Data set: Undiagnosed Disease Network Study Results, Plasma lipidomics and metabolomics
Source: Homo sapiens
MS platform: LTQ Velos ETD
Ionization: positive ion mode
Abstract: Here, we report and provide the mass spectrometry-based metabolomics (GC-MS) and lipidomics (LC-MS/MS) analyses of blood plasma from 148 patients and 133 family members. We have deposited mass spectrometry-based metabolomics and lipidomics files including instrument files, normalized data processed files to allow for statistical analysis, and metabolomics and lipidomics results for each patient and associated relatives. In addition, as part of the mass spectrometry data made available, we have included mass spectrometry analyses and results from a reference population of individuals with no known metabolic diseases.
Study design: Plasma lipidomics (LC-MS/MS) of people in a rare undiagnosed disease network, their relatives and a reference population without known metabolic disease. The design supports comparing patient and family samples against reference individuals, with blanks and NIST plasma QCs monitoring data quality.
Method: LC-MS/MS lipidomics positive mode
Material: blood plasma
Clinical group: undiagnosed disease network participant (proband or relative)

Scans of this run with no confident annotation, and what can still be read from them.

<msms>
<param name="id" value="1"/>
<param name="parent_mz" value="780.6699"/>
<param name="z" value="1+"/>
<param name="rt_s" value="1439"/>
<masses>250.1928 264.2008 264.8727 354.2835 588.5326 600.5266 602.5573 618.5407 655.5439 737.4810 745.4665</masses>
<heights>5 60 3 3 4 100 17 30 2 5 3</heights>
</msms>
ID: Composition C47H90NO7+; not identified further. This scan alone may not settle the call.

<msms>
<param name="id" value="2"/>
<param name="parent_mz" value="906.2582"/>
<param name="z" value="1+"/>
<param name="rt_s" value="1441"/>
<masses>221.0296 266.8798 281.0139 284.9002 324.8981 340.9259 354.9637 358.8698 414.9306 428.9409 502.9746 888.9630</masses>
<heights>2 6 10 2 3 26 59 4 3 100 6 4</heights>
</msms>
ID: Reads as siloxane background ion. This scan alone may not settle the call. Confidence 0.93.

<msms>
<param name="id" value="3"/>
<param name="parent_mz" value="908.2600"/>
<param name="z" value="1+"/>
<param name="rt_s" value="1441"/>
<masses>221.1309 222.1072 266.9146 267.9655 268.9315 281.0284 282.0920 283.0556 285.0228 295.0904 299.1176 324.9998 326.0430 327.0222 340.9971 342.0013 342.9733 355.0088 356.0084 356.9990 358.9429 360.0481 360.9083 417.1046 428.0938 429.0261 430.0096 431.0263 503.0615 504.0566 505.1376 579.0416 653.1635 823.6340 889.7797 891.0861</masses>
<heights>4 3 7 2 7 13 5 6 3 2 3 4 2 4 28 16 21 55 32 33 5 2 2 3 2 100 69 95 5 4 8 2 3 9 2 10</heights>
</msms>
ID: Reads as siloxane background ion. This scan alone may not settle the call. Confidence 0.93.
